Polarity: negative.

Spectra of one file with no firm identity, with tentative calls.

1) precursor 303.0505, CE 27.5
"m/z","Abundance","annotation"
"140.0116","0.047",""
"165.9906","0.055",""
"166.9984","0.032",""
"168.0062","1.000","C7H4O5-•"
"169.0095","0.038",""
"183.0296","0.505","C8H7O5-"
"229.1444","0.031",""
What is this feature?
Ion formula probably C15H11O7-.

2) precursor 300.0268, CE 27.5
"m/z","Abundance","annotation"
"65.0032","0.013","C4HO-"
"135.0087","0.015",""
"148.0165","0.085",""
"149.0244","0.020",""
"159.0450","0.021",""
"163.0036","0.055",""
"171.0449","0.031",""
"172.0529","0.018",""
"183.0450","0.014",""
"187.0397","0.016",""
"190.9984","0.107",""
"192.0058","0.022",""
"199.0398","0.059",""
"200.0472","0.019","C10H6N3O2-"
"211.0397","0.024",""
"215.0348","0.031",""
"216.0425","0.028","C10H6N3O3-"
"226.0267","0.020",""
"227.0346","0.100",""
"228.0406","0.017",""
"243.0295","0.048",""
"244.0372","0.027","C11H6N3O4-"
"255.0296","0.067",""
"256.0372","0.109",""
"271.0245","0.076",""
"272.0305","0.017",""
"283.0241","0.022",""
"300.0270","1.000","C13H6N3O6- (precursor)"
Annotation?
Ion formula probably C13H6N3O6-.

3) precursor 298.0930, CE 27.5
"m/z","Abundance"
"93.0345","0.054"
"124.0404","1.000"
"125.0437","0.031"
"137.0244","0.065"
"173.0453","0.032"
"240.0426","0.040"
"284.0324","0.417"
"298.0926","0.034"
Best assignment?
Small ions: 124.0404 C6H6NO2-, 93.0345 C6H5O-. No confident formula. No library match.

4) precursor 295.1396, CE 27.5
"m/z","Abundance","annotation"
"59.0138","1.000","C2H3O2-"
"121.0295","0.041","C7H5O2-"
"205.0506","0.069",""
Annotation?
Ion C12H23O8-, likely [M+CH3COO]- of C10H20O6; structure open.

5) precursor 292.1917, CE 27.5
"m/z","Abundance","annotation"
"59.0137","0.038",""
"156.1392","1.000","C9H18NO- from *NC(=O)CCCCCCCC"
"157.1429","0.044",""
"200.1292","0.045","C10H18NO3-"
"221.1544","0.061","C14H21O2-"
"236.1048","0.045",""
Which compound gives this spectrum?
[M-H]- of C17H27NO3, probably Nonivamide, CCCCCCCCC(=O)NCc1ccc(O)c(OC)c1. Class: Phenols.
Ranked candidates for C17H27NO3 [M-H]-: 0.74 Nonivamide, CCCCCCCCC(=O)NCc1ccc(O)c(OC)c1 | 0.16 Nordihydrocapsaicin, COc1cc(CNC(=O)CCCCCC(C)C)ccc1O | 0.10 other

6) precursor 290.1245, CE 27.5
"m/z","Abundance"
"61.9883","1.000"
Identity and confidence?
Ion formula probably C12H20NO7-.

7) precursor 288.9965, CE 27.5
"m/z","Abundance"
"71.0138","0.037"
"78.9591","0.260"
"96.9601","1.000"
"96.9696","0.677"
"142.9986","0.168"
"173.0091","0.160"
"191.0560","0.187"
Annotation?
Ion C6H10O11P-, likely [M-H]- of C6H11O11P; structure open. Some main peaks are unassigned, so the spectrum may be mixed.

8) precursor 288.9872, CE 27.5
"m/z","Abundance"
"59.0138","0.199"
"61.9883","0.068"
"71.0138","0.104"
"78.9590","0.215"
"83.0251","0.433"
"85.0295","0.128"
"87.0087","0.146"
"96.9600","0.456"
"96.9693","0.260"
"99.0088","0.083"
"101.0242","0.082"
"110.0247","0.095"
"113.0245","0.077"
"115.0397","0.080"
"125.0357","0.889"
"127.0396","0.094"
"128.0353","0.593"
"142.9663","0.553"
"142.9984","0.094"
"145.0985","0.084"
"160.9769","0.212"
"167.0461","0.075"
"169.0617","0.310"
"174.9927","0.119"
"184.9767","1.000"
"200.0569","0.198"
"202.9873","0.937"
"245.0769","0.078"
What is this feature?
Precursor loses C3H2O3 to 202.9873. Small ions: 142.9984 C5H3O5-, 125.0357 C5H5N2O2-, 113.0245 C5H5O3-, 110.0247 C5H4NO2-, 101.0242 C4H5O3-, 99.0088 C4H3O3-, 87.0087 C3H3O3-, 85.0295 C4H5O2-, 83.0251 C3H3N2O-, 71.0138 C3H3O2-, 59.0138 C2H3O2-. No confident formula. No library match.

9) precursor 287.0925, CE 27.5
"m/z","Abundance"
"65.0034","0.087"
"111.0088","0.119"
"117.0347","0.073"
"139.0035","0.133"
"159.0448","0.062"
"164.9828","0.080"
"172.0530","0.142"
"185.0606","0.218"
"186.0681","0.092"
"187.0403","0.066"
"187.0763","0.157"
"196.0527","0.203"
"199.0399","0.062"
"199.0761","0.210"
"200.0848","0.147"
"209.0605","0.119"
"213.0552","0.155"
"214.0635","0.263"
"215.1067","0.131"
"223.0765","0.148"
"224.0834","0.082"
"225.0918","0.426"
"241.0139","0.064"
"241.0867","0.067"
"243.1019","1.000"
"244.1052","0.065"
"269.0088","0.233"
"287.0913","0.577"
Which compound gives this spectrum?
Precursor loses CO2 to 243.1019, CH2O2 + H2O to 223.0765. Small ions: 111.0088 C5H3O3-. No confident formula. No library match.

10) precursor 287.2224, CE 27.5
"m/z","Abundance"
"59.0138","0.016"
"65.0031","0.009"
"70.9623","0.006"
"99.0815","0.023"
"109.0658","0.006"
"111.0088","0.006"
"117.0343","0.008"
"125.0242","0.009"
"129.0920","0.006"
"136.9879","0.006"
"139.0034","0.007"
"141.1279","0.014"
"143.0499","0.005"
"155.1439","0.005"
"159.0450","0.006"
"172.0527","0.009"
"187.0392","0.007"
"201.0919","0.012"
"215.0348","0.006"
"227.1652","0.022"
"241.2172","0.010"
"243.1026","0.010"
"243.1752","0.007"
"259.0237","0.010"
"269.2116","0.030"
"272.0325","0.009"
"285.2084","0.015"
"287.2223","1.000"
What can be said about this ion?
Ion formula C16H31O4-; adduct and structure open.

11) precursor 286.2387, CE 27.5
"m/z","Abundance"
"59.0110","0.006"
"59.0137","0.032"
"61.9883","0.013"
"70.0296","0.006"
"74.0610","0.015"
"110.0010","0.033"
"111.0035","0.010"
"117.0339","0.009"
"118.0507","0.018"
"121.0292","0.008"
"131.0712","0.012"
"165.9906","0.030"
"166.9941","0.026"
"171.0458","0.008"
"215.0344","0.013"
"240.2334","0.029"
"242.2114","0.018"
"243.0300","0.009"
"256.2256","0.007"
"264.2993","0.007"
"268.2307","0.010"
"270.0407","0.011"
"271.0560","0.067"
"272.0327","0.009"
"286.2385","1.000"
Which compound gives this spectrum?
Ion formula probably C16H32NO3-.

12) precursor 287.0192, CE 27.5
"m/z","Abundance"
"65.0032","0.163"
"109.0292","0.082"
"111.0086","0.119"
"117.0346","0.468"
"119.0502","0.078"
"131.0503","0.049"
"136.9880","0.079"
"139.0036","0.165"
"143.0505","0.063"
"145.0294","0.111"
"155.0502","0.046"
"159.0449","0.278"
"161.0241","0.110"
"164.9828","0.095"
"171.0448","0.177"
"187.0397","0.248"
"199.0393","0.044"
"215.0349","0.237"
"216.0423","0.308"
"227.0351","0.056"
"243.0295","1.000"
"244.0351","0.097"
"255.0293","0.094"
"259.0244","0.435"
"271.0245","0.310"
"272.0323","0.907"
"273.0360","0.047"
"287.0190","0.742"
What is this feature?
Ion formula probably C14H7O7-.

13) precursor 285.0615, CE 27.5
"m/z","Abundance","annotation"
"78.9590","0.032",""
"108.0217","1.000","C6H4O2-•"
"109.0297","0.239","C6H5O2-"
"152.0114","0.633","C7H4O4-•"
"153.0193","0.397","C7H5O4-"
"285.0614","0.758","C12H13O8- (precursor)"
Which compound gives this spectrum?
[M-H]- of C12H14O8; a weak lead is O=C(O)c1cc(OC2OCC(O)C(O)C2O)ccc1O or something close to it. Class: Organooxygen compounds.
Ranked candidates for C12H14O8 [M-H]-: 0.41 O=C(O)c1cc(OC2OCC(O)C(O)C2O)ccc1O | 0.04 2,3-dihydroxybenzoic acid, O=C(O)c1cccc(OC2OCC(O)C(O)C2O)c1O | 0.55 other

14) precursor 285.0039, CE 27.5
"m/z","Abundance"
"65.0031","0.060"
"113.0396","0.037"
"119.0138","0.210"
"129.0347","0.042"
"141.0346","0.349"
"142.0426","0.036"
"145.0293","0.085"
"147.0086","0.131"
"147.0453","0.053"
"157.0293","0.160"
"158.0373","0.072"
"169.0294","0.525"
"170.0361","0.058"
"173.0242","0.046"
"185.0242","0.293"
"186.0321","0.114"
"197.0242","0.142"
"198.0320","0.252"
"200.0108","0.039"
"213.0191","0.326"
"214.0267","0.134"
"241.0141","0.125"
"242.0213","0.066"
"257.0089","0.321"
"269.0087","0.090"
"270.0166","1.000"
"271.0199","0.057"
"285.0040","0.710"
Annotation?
Ion C14H5O7-, likely [M-H]- of C14H6O7; structure open.

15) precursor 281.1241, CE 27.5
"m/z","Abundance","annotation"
"59.0138","1.000","C2H3O2-"
"71.0138","0.075","C3H3O2-"
"101.0244","0.052","C4H5O3-"
"113.0244","0.033",""
"149.0606","0.094","C9H9O2-"
"161.0456","0.032",""
"193.0506","0.051","C10H9O4-"
Annotation?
Ion C11H21O8-, likely [M+CH3COO]- of C9H18O6; structure open.
Ranked candidates for C9H18O6 [M+CH3COO]-: 0.11 2-(hydroxymethyl)-6-propan-2-yloxyoxane-3,4,5-triol, CC(C)OC1OC(CO)C(O)C(O)C1O | 0.04 2,5-bis(hydroxymethyl)-2-propan-2-yloxyoxolane-3,4-diol, CC(C)OC1(CO)OC(CO)C(O)C1O | 0.85 other

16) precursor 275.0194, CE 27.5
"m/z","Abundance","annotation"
"65.0032","0.200","C4HO-"
"93.0345","0.081",""
"111.0088","0.226","C5H3O3-"
"117.0346","0.874",""
"131.0504","0.031",""
"159.0450","0.629","C10H7O2-"
"161.0242","0.097","C9H5O3-"
"187.0399","0.203","C11H7O3-"
"189.0190","0.082",""
"203.0353","0.042","C11H7O4-"
"231.0295","0.141","C12H7O5-"
"275.0195","1.000","C13H7O7- (precursor)"
Which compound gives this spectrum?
Ion C13H7O7-, likely [M-H]- of C13H8O7; structure open.

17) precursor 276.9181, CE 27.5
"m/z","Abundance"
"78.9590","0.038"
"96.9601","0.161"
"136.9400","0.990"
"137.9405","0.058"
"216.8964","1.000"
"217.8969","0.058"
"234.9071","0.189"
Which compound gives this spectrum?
Reads as inorganic or metal-containing ion.

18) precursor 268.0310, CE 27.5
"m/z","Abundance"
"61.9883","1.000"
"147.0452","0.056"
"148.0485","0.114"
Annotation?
Tentative formulas, best first: C7H10NO10- (47% of fragment height). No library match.

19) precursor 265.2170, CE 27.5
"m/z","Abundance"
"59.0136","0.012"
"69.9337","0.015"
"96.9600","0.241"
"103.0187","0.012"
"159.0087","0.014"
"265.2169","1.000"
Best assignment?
Ion formula probably C17H29O2-.
